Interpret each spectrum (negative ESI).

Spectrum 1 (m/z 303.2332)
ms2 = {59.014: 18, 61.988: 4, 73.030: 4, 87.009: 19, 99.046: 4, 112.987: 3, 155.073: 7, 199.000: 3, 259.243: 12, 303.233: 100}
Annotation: Ion formula probably C20H31O2-. Another ion of the same compound would help confirm this. The spectrum may be mixed. Retention time: 421 s. CE 30.

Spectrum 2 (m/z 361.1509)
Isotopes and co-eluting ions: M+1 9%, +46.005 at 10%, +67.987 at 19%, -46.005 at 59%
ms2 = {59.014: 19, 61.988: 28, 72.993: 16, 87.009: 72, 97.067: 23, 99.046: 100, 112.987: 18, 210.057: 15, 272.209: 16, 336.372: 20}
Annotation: Low-mass fragments fit 87.009 C3H3O3-, 72.993 C2HO3-, 59.014 C2H3O2-. Retention time: 425 s. CE 30.

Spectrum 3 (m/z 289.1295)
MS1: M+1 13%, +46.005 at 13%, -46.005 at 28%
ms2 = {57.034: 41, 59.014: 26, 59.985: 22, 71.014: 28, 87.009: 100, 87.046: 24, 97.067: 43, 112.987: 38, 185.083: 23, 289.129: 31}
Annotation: Ion formula probably C13H21O7-. Retention time: 420 s. CE 30.
Assigned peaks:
289.129 = C13H21O7- precursor
185.083 = C9H13O4- loss of C4H8O3
97.067 = C6H9O- loss of C7H12O6
87.046 = C4H7O2-
87.009 = C3H3O3-
71.014 = C3H3O2-
59.014 = C2H3O2-
57.034 = C3H5O-

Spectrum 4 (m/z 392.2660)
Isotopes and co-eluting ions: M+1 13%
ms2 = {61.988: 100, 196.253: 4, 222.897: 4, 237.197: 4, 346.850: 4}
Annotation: Candidate ion formulas, none certain: C19H38NO7- (score 0.68, explains 56%). Retention time: 453 s. CE 30.

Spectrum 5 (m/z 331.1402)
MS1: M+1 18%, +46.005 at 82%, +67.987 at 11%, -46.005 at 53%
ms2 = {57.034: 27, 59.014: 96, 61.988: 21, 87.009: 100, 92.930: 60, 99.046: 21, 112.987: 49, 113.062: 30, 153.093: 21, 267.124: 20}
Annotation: Losses from the precursor: CH2O2 + H2O to 267.124. Low-mass fragments fit 153.093 C9H13O2-, 87.009 C3H3O3-, 59.014 C2H3O2-, 57.034 C3H5O-. Retention time: 406 s. CE 30.

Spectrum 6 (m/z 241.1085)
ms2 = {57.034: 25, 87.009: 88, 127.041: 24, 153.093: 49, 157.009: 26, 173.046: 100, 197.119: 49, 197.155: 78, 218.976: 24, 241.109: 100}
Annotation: Ion formula probably C12H17O5-. Another ion of the same compound would help confirm this. The spectrum may be mixed. Retention time: 439 s. CE 30.
Assigned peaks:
241.109 = C12H17O5- precursor
197.119 = C11H17O3- loss of CO2
173.046 = C7H9O5- loss of C5H8
153.093 = C9H13O2- loss of C3H4O3
127.041 = C6H7O3- loss of C6H10O2
87.009 = C3H3O3- loss of C9H14O2
57.034 = C3H5O- loss of C9H12O4

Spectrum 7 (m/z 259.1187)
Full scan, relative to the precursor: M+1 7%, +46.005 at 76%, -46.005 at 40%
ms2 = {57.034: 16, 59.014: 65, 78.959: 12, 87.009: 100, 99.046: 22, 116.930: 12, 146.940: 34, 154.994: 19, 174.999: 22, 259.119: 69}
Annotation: Ion formula probably C12H19O6-. Retention time: 436 s. CE 30.
Assigned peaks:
259.119 = C12H19O6- precursor
99.046 = C5H7O2- loss of C7H12O4
87.009 = C3H3O3- loss of C9H16O3
59.014 = C2H3O2-
57.034 = C3H5O-

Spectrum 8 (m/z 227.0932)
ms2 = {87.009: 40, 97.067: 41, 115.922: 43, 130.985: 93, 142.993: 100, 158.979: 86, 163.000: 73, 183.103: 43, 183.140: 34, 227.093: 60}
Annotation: Ion formula probably C11H15O5-. Another ion of the same compound would help confirm this. The spectrum may be mixed. Retention time: 453 s. CE 30.

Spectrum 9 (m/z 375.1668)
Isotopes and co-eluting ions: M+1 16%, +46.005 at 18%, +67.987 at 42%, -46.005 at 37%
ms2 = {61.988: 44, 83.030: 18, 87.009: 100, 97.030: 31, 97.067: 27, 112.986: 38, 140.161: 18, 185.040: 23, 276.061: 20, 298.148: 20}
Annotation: Low-mass fragments fit 97.067 C6H9O-, 87.009 C3H3O3-. Retention time: 421 s. CE 30.

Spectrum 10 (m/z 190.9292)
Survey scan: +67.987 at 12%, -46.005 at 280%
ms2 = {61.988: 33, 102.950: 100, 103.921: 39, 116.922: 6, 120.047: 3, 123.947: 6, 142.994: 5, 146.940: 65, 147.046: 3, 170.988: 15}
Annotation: Likely inorganic or metal-containing ion. Retention time: 417 s. CE 30.

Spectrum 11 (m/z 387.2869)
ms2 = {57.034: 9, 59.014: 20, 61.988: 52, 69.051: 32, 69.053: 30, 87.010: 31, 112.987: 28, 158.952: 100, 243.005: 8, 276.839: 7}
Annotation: Low-mass fragments fit 87.010 C3H3O3-, 59.014 C2H3O2-, 57.034 C3H5O-. The spectrum may be mixed. Retention time: 406 s. CE 30.

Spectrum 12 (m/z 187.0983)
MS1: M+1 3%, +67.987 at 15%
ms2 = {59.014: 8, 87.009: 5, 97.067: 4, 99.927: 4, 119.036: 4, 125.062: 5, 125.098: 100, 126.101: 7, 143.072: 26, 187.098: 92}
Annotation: Ion formula probably C9H15O4-. This spectrum alone may not be enough to confirm it. Retention time: 410 s. CE 30.
Assigned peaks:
187.098 = C9H15O4- precursor
143.072 = C7H11O3- loss of C2H4O
125.098 = C8H13O- loss of CH2O3
125.062 = C7H9O2- loss of C2H6O2
87.009 = C3H3O3- loss of C6H12O
59.014 = C2H3O2- loss of C7H12O2

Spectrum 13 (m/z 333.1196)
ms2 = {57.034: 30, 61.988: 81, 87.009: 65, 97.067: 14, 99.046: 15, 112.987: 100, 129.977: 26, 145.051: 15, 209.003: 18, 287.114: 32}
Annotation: Ion formula probably C14H21O9-. Another ion of the same compound would help confirm this. The spectrum may be mixed. Retention time: 439 s. CE 30.

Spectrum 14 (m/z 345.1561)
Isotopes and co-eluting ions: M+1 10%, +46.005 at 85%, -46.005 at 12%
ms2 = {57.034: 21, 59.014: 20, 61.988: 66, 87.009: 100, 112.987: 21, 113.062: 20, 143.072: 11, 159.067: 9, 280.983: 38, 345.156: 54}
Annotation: Ion formula probably C16H25O8-. This spectrum alone may not be enough to confirm it. Retention time: 458 s. CE 30.
Assigned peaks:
345.156 = C16H25O8- precursor
159.067 = C7H11O4- loss of C9H14O4
143.072 = C7H11O3-
113.062 = C6H9O2-
87.009 = C3H3O3-
59.014 = C2H3O2-
57.034 = C3H5O-

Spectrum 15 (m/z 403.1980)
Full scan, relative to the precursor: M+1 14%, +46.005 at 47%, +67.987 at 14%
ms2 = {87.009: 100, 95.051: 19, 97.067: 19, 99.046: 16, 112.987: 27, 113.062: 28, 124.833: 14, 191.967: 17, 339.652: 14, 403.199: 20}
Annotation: Low-mass fragments fit 95.051 C6H7O-, 87.009 C3H3O3-. Retention time: 441 s. CE 30.

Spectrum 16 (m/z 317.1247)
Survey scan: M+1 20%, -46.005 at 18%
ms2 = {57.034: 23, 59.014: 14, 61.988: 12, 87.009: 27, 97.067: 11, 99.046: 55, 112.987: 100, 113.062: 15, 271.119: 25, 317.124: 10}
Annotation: Ion formula probably C14H21O8-. This spectrum alone may not be enough to confirm it. Retention time: 406 s. CE 30.
Assigned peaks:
317.124 = C14H21O8- precursor
271.119 = C13H19O6- loss of CH2O2
113.062 = C6H9O2-
99.046 = C5H7O2-
97.067 = C6H9O-
87.009 = C3H3O3-
59.014 = C2H3O2-
57.034 = C3H5O-

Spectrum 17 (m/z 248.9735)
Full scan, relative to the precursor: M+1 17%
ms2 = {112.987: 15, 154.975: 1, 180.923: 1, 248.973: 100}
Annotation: Likely inorganic or metal-containing ion. A better scan would help confirm this. Retention time: 408 s. CE 30.

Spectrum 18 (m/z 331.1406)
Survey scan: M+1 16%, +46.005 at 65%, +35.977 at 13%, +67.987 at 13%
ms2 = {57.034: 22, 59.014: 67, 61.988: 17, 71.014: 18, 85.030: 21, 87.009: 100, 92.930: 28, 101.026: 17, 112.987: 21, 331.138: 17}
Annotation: Candidate ion formulas, none certain: C15H23O8- (score 0.84, explains 52%); C16H19N4O4- (score 0.15, explains 59%). Assuming C15H23O8-: fragments: 87.009 C3H3O3-, 85.030 C4H5O2-, 71.014 C3H3O2-, 59.014 C2H3O2-, 57.034 C3H5O-. Retention time: 454 s. CE 30.

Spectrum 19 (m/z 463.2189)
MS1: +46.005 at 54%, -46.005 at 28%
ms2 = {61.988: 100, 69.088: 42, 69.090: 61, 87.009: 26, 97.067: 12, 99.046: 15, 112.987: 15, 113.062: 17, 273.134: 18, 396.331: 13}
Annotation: Low-mass fragments fit 99.046 C5H7O2-, 87.009 C3H3O3-. Retention time: 432 s. CE 30.

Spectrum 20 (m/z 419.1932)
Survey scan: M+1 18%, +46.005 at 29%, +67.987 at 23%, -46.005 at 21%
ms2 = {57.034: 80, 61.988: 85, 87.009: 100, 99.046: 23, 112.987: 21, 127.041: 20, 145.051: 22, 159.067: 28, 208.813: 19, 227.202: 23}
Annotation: Reads as magnesium adduct ion (MgC18H34NO6Cl-). Retention time: 436 s. CE 30.

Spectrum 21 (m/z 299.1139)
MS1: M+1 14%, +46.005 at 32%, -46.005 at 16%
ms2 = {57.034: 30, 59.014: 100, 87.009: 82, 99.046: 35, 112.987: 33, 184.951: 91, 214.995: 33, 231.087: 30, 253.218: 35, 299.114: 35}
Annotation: Ion formula probably C14H19O7-. A better scan would help confirm this. Retention time: 421 s. CE 30.
Assigned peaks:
299.114 = C14H19O7- precursor
231.087 = C10H15O6- loss of C4H4O
99.046 = C5H7O2-
87.009 = C3H3O3-
59.014 = C2H3O2-
57.034 = C3H5O-

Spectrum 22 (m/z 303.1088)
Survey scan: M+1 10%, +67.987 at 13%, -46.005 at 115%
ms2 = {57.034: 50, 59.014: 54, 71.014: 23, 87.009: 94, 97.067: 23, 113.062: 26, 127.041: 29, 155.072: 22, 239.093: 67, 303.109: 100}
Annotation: Losses from the precursor: CH2O2 + H2O to 239.093. Low-mass fragments fit 87.009 C3H3O3-, 71.014 C3H3O2-, 59.014 C2H3O2-, 57.034 C3H5O-. Retention time: 450 s. CE 30.

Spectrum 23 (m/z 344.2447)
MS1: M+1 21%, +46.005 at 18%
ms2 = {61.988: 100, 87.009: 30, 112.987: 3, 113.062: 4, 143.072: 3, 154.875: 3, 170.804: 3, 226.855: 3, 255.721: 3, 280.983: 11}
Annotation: Candidate ion formulas, none certain: C18H34NO5- (score 0.89, explains 50%). Low-mass fragments fit 87.009 C3H3O3-. Retention time: 441 s. CE 30.

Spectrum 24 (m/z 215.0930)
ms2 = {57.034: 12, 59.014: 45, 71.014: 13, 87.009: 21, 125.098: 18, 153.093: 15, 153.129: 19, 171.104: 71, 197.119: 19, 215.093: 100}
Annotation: Ion formula probably C10H15O5-. The spectrum may be mixed. Retention time: 408 s. CE 30.
Assigned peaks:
215.093 = C10H15O5- precursor
171.104 = C9H15O3- loss of CO2
153.093 = C9H13O2- loss of CH2O3
125.098 = C8H13O- loss of C2H2O4
87.009 = C3H3O3- loss of C7H12O2
71.014 = C3H3O2- loss of C7H12O3
59.014 = C2H3O2- loss of C8H12O3
57.034 = C3H5O- loss of C7H10O4

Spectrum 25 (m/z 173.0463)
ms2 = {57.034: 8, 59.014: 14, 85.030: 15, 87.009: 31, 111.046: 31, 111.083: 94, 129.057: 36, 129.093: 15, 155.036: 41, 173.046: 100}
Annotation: The ion is C7H9O5-. The spectrum may be mixed. Retention time: 413 s. CE 30.
Assigned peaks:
173.046 = C7H9O5- precursor
155.036 = C7H7O4- loss of H2O
129.057 = C6H9O3- loss of CO2
111.046 = C6H7O2- loss of CH2O3
87.009 = C3H3O3- loss of C4H6O2
85.030 = C4H5O2- loss of C3H4O3
59.014 = C2H3O2- loss of C5H6O3
57.034 = C3H5O- loss of C4H4O4

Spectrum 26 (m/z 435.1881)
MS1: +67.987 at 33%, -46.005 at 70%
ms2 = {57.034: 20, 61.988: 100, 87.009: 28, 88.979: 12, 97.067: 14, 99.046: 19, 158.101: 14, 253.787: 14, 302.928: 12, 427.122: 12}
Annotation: Low-mass fragments fit 87.009 C3H3O3-, 57.034 C3H5O-. Retention time: 408 s. CE 30.

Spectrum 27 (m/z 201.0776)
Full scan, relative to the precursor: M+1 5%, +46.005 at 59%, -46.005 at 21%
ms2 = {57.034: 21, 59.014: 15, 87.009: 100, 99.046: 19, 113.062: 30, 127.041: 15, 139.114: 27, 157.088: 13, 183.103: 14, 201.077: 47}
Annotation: Ion formula probably C9H13O5-. Retention time: 408 s. CE 30.
Assigned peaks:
201.077 = C9H13O5- precursor
157.088 = C8H13O3- loss of CO2
127.041 = C6H7O3- loss of C3H6O2
113.062 = C6H9O2- loss of C3H4O3
87.009 = C3H3O3- loss of C6H10O2
59.014 = C2H3O2- loss of C7H10O3
57.034 = C3H5O- loss of C6H8O4

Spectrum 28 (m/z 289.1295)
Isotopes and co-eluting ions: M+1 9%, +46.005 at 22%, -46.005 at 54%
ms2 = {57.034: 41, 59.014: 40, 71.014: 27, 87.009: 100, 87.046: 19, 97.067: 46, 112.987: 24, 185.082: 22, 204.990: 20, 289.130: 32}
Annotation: Ion formula probably C13H21O7-. Retention time: 453 s. CE 30.
Assigned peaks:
289.130 = C13H21O7- precursor
185.082 = C9H13O4- loss of C4H8O3
97.067 = C6H9O- loss of C7H12O6
87.046 = C4H7O2-
87.009 = C3H3O3-
71.014 = C3H3O2-
59.014 = C2H3O2-
57.034 = C3H5O-

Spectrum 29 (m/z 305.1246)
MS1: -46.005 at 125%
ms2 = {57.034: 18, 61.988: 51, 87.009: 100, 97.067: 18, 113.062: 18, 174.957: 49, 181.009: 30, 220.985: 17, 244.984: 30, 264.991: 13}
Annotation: Ion formula probably C13H21O8-. Another ion of the same compound would help confirm this. Retention time: 413 s. CE 30.

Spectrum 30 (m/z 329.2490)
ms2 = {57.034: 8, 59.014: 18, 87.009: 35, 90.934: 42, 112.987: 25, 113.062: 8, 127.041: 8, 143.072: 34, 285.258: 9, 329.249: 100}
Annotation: Low-mass fragments fit 87.009 C3H3O3-, 59.014 C2H3O2-, 57.034 C3H5O-. The spectrum may be mixed. Retention time: 446 s. CE 30.

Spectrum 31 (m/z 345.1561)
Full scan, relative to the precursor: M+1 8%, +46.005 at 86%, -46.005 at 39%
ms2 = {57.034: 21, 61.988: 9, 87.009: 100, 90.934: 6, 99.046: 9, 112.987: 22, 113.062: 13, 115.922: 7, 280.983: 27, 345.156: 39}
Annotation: Candidate ion formulas, none certain: C16H25O8- (score 0.41, explains 29%); C17H21N4O4- (score 0.13, explains 35%). Low-mass fragments fit 87.009 C3H3O3-, 57.034 C3H5O-. Retention time: 413 s. CE 30.

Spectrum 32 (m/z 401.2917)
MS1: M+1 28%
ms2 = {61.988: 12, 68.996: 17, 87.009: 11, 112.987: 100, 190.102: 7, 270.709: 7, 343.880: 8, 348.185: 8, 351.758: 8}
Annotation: Ion formula probably C22H41O6-. A better scan would help confirm this. Retention time: 458 s. CE 30.

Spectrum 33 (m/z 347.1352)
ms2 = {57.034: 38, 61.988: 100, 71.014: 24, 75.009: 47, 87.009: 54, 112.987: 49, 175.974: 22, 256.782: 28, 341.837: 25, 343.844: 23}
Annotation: Low-mass fragments fit 87.009 C3H3O3-, 75.009 C2H3O3-, 71.014 C3H3O2-, 57.034 C3H5O-. The spectrum may be mixed. Retention time: 445 s. CE 30.

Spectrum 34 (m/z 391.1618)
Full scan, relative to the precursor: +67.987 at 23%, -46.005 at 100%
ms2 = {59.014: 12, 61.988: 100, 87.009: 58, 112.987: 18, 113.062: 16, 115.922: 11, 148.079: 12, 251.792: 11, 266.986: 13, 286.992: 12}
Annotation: Candidate ion formulas, none certain: C18H23N4O6- (score 0.12, explains 36%). Low-mass fragments fit 87.009 C3H3O3-, 59.014 C2H3O2-. Retention time: 451 s. CE 30.

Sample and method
Sample origin: Homo sapiens
Acquired on: Thermo Q Exactive Orbitrap
Preparation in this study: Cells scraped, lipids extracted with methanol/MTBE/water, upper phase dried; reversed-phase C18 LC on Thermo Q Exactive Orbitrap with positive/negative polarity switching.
Material: pancreatic cancer cells
Strain: MiaPaCa-2
Extract: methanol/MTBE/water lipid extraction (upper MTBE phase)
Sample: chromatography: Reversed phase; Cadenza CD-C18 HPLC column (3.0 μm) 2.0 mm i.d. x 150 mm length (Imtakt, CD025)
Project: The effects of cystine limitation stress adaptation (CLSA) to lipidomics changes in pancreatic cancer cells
